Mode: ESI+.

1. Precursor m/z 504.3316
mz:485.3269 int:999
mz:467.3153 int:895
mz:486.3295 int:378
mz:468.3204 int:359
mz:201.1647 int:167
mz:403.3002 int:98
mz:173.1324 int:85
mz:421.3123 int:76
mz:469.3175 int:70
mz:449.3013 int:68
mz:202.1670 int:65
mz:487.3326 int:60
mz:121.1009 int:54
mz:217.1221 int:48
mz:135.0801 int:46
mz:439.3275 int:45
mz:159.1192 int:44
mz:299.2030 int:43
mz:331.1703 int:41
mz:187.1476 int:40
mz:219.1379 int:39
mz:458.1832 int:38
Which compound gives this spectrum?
Low-mass fragments fit 173.1324 C13H17+, 121.1009 C9H13+. Elutes at 5.7 min.

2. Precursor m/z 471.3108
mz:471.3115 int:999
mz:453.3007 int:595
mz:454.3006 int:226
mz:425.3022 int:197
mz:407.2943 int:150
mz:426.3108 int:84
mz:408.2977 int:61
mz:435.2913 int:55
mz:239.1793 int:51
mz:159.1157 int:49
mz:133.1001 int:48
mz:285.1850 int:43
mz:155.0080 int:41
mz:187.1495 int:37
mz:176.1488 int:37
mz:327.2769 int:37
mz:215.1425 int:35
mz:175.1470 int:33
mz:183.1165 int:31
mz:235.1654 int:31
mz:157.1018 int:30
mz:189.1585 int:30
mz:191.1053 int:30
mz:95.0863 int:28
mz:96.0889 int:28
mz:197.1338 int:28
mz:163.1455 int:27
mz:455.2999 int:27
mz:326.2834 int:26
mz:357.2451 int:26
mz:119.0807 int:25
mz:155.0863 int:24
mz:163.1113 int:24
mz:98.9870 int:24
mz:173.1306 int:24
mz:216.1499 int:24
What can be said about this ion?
Ion C29H43O5+, likely [M+H]+ of C29H42O5; structure open. (p = 0.73). Elutes at 5.8 min.
Ranked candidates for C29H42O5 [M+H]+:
  CC(=CCCC(C)C1CCC2(C)C3CCC45OCC3(C(=O)CC12C)C4CCC(=O)C5C)C(=O)O (0.08)
  19alpha-19-Hydroxy-3,11-dioxo-12-ursen-28-oic acid, CC1CCC2(C(=O)O)CCC3C(=CC(=O)C4C3(C)CCC3C(C)(C)C(=O)CCC34C)C2C1(C)O (0.06)
  not listed (0.86)
Peak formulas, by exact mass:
  471.3115: precursor
  453.3007: C29H41O4+ loss of H2O
  435.2913: C29H39O3+ loss of 2 H2O
  426.3108: C28H42O3+•
  407.2943: C28H39O2+ loss of CH2O2 + H2O
  285.1850: C19H25O2+
  239.1793: C18H23+
  215.1425: C15H19O+
  183.1165: C14H15+
  163.1113: C11H15O+
  157.1018: C12H13+
  155.0863: C12H11+
  95.0863: C7H11+

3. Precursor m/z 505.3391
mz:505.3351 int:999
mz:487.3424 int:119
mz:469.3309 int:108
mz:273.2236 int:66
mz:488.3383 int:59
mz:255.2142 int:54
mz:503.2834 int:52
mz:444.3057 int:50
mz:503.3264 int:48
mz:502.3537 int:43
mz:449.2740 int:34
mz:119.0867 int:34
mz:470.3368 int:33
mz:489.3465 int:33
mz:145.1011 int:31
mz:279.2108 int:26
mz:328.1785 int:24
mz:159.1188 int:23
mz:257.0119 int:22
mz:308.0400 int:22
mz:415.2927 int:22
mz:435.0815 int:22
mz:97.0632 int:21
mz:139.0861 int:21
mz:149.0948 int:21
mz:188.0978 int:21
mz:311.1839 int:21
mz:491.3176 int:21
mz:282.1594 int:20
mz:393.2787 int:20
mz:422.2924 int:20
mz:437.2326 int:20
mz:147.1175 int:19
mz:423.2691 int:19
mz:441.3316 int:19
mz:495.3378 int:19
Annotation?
Best ion formula, uncertain: C26H49O9+. This scan alone may not settle the call. Elutes at 4.5 min.

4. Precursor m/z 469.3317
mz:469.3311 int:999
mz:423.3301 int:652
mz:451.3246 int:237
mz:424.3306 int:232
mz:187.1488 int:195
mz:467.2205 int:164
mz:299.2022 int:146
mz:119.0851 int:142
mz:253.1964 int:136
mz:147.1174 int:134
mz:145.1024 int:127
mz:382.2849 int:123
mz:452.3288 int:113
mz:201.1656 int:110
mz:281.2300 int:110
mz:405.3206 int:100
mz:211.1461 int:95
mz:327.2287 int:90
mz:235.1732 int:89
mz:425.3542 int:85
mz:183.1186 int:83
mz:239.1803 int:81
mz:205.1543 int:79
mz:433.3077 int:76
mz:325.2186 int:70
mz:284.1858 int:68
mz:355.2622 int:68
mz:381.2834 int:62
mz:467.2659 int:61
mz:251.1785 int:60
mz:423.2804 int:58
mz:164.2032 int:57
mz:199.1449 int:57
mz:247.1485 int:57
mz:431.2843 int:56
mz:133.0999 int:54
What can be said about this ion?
Ion formula C30H45O4+; adduct and structure open. Another ion of the same compound would help confirm this. Elutes at 4.9 min.

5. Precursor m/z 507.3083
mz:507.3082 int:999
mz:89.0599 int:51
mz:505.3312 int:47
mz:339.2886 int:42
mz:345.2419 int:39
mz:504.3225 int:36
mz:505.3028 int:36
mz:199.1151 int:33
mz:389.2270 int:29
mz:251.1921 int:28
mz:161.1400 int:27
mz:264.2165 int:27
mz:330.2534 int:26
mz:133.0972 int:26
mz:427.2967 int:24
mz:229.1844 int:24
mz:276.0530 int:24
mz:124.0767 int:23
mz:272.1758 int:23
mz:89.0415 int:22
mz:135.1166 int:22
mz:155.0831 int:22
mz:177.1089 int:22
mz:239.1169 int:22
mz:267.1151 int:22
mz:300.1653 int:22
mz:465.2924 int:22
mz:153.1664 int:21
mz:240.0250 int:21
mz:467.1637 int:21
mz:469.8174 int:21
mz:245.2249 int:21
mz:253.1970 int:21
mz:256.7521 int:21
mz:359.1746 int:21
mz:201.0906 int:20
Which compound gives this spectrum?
Ion formula C30H44NaO5+; adduct and structure open. Another ion of the same compound would help confirm this. Elutes at 5.9 min.

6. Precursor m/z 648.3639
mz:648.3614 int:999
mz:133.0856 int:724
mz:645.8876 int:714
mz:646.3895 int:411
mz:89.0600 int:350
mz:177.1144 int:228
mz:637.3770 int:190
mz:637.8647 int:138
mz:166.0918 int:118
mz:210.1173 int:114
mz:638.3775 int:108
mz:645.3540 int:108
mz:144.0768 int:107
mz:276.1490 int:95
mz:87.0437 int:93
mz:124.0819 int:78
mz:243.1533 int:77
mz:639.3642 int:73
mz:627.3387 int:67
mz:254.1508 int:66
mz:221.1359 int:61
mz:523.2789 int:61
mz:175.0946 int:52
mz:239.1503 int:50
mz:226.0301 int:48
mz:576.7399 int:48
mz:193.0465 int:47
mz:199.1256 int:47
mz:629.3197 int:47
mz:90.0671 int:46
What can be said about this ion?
Low-mass fragments fit 89.0600 C4H9O2+, 87.0437 C4H7O2+. Commonly read as 89.0600 (polyethylene glycol unit), though other structures fit. Elutes at 3.8 min.

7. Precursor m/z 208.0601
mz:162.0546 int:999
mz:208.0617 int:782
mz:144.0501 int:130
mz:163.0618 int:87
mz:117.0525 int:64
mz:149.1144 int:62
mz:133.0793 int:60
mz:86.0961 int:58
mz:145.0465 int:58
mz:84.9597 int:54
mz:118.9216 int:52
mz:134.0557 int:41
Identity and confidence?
Ion C10H10NO4+, likely [M+H]+ of C10H9NO4; structure open. This scan alone may not settle the call. (p = 0.91). Elutes at 2.4 min.
Ranked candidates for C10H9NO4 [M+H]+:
  2-(6-hydroxy-2-oxo-1,3-dihydroindol-3-yl)acetic acid, O=C(O)CC1C(=O)Nc2cc(O)ccc21 (0.07)
  2-(7-hydroxy-2-oxo-1,3-dihydroindol-3-yl)acetic acid, O=C(O)CC1C(=O)Nc2c(O)cccc21 (0.06)
  2-(5-hydroxy-2-oxo-1,3-dihydroindol-3-yl)acetic acid, O=C(O)CC1C(=O)Nc2ccc(O)cc21 (in silico) (0.04)
  not listed (0.83)
Peak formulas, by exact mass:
  208.0617: precursor
  162.0546: C9H8NO2+ loss of CH2O2

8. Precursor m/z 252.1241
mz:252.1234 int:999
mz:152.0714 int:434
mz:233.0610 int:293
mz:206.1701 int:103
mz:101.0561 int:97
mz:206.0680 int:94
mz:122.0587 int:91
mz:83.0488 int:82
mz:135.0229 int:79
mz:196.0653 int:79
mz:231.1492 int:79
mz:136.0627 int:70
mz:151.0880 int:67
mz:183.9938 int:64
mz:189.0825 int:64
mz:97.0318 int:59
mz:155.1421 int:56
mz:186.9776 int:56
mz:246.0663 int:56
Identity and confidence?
Best ion formula, uncertain: C13H18NO4+. This spectrum alone may not be enough to confirm it. Elutes at 1.9 min.

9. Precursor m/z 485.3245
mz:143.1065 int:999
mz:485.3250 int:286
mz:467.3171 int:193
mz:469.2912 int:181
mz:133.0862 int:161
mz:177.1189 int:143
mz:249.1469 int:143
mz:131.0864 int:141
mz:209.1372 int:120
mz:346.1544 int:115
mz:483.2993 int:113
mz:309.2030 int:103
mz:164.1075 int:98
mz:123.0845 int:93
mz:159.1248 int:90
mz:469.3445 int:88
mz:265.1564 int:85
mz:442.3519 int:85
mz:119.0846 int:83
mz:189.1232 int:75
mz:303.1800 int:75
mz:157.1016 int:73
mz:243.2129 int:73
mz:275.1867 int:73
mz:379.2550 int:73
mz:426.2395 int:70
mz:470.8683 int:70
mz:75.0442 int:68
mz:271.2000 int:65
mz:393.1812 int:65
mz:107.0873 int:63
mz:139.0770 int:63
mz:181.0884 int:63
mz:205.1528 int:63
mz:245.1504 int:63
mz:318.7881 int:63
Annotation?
Best ion formula, uncertain: C30H45O5+. (p = 0.77). Elutes at 4.4 min.
Peak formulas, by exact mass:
  485.3250: precursor
  467.3171: C30H43O4+ loss of H2O
  275.1867: C14H27O5+
  249.1469: C15H21O3+
  209.1372: C9H21O5+
  157.1016: C12H13+
  143.1065: C8H15O2+
  131.0864: C10H11+
  119.0846: C9H11+
  75.0442: C3H7O2+

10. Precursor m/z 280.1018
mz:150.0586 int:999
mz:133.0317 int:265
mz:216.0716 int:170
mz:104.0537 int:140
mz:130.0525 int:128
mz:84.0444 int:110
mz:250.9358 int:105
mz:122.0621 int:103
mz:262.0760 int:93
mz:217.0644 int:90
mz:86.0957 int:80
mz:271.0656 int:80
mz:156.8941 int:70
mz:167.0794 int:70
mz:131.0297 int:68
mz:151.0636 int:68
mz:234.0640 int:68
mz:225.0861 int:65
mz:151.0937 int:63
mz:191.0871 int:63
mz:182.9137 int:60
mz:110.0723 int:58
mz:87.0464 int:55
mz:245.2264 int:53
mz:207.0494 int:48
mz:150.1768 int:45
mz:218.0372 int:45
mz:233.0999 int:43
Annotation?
Low-mass fragments fit 86.0957 C5H12N+, 84.0444 C4H6NO+. Elutes at 1.0 min.

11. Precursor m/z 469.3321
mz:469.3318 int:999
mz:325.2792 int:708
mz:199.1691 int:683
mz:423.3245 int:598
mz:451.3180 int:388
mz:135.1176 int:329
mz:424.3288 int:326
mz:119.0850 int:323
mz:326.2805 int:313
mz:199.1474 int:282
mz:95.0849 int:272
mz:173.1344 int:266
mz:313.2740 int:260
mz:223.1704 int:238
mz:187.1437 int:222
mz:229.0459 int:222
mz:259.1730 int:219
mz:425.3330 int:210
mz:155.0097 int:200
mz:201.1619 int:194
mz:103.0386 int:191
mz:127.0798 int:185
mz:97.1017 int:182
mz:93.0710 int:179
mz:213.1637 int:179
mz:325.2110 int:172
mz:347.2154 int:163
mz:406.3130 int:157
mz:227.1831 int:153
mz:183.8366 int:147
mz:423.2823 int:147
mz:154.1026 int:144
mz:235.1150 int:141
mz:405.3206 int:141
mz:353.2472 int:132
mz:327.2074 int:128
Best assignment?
Ion formula C30H45O4+; adduct and structure open. Elutes at 5.7 min.

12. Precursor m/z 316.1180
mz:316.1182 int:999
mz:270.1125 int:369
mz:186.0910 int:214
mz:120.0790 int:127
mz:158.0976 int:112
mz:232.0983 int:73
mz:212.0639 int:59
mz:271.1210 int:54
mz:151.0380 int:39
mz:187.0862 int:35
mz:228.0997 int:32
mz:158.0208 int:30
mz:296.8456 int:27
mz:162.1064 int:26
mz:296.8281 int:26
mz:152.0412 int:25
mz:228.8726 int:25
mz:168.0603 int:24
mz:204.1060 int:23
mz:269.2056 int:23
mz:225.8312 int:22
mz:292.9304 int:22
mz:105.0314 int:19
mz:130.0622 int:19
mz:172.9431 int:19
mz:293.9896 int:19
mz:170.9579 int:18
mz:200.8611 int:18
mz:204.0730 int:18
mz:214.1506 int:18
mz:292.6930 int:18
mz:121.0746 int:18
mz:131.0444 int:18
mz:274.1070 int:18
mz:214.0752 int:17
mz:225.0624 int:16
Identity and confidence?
Ion C17H18NO5+, likely [M+H]+ of C17H17NO5; structure open. (p = 0.82). Elutes at 3.9 min.
Peak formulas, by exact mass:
  316.1182: precursor
  274.1070: C15H16NO4+ loss of C2H2O
  271.1210: C16H17NO3+•
  270.1125: C16H16NO3+ loss of CH2O2
  232.0983: C13H14NO3+ loss of C4H4O2
  186.0910: C12H12NO+
  151.0380: C8H7O3+

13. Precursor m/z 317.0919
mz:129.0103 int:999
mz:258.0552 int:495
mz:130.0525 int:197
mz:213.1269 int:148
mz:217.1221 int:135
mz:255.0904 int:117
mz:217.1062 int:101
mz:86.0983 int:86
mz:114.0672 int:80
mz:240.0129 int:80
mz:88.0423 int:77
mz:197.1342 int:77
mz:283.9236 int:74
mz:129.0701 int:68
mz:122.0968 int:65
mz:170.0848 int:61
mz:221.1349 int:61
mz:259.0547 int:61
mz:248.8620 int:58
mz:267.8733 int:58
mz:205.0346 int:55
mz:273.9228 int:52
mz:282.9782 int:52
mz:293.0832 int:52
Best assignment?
Low-mass fragments fit 129.0701 C10H9+, 122.0968 C8H12N+. Elutes at 1.9 min.

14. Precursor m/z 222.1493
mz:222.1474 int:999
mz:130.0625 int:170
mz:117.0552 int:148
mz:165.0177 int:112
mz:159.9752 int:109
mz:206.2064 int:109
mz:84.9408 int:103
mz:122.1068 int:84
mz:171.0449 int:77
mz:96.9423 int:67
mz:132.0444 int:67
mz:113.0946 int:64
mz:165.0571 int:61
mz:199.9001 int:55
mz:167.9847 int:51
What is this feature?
Best ion formula, uncertain: C13H20NO2+. This scan alone may not settle the call. Elutes at 2.3 min.

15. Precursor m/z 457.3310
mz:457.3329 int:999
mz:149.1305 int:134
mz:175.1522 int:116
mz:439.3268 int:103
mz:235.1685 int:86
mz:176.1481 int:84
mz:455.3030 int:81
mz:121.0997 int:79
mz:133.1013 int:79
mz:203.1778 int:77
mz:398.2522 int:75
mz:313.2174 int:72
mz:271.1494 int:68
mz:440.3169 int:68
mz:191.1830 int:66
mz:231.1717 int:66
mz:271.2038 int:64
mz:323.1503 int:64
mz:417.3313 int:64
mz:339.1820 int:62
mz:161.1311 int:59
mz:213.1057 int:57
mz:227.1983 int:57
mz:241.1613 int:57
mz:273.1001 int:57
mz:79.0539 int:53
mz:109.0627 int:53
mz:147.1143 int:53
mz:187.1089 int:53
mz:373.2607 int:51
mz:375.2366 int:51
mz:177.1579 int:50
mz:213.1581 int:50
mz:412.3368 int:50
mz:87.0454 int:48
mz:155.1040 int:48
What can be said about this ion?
Best ion formula, uncertain: C29H45O4+. Elutes at 6.0 min.

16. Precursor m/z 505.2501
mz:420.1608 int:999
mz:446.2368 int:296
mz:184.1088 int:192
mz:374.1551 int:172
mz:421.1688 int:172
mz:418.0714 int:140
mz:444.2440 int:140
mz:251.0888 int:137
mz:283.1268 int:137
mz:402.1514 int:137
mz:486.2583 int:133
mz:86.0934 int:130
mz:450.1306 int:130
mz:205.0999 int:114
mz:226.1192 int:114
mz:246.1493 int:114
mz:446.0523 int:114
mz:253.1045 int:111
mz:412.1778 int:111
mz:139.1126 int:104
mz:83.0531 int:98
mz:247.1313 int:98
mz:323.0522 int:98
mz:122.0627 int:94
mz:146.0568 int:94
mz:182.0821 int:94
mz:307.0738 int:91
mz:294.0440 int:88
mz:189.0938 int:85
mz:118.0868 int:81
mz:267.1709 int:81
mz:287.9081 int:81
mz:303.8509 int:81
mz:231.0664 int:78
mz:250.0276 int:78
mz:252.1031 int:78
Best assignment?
Low-mass fragments fit 139.1126 C9H15O+, 118.0868 C5H12NO2+. Elutes at 2.6 min.

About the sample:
Organism or sample type: Homo sapiens
MS platform: maXis
Study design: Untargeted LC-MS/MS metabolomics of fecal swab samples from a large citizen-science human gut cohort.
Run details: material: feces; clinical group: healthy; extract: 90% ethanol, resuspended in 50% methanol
Dataset: AmericanGut3K dataset
Accession: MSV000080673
